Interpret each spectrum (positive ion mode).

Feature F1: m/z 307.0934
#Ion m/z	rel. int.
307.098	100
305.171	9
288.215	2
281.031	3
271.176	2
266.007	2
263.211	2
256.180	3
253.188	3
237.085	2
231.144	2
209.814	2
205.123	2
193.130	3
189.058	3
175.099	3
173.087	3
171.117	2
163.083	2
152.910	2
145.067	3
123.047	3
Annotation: Tentative composition C17H16NaO4+. This ion alone may not settle the call. Retention time: 5.0 min.

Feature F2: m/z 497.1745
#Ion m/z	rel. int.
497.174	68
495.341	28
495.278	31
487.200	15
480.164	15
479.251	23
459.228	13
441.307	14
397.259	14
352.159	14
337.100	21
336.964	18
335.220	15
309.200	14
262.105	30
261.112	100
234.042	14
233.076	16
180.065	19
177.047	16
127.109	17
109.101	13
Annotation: Tentative composition C25H30NaO9+. This scan alone may not settle the call. Retention time: 5.0 min.

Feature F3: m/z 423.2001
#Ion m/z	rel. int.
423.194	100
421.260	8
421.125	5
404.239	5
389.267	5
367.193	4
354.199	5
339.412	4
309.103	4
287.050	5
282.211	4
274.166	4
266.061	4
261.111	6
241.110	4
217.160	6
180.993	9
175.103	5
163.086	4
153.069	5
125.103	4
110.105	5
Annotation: Tentative composition C20H32NaO8+. This ion alone may not settle the call. Retention time: 5.0 min.

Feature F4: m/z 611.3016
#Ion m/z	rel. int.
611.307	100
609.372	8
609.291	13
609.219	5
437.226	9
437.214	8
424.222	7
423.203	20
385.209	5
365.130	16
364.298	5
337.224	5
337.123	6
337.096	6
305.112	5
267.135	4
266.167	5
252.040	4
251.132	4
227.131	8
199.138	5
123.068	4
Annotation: The ion is C29H48NaO12+. This ion alone may not settle the call. Retention time: 5.1 min.

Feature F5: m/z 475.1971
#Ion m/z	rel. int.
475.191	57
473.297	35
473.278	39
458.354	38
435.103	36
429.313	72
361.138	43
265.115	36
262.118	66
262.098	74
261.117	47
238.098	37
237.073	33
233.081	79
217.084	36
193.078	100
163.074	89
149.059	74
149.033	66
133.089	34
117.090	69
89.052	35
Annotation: Tentative composition C25H31O9+. This ion alone may not settle the call. Some main peaks are unassigned, so the spectrum may be mixed. Retention time: 5.1 min.

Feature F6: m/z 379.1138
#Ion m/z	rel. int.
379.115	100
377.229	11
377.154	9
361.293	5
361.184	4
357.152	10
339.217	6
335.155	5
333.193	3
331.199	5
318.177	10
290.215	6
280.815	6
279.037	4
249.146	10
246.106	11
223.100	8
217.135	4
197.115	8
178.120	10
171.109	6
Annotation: Tentative composition C20H20NaO6+. This ion alone may not settle the call. Retention time: 5.1 min.

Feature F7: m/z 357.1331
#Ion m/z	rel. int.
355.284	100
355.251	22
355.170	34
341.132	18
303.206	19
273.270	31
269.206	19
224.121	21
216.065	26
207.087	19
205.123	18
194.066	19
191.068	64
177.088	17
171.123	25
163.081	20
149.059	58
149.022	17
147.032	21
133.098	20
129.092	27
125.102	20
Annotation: Tentative composition C20H21O6+. Some main peaks are unassigned, so the spectrum may be mixed. Retention time: 5.1 min.

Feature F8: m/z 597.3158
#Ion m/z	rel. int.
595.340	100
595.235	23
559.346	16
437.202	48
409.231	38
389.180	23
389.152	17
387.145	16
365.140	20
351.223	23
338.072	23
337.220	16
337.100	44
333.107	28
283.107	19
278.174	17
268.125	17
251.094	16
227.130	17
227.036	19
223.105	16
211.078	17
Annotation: Tentative composition C29H50NaO11+. This ion alone may not settle the call. Retention time: 5.2 min.

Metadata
Sample origin: Homo sapiens
Instrument: maXis
Material: skin swab
Clinical group: deceased
Extract: 80% methanol
Treatment: decomposition of donor body outdoors
Method: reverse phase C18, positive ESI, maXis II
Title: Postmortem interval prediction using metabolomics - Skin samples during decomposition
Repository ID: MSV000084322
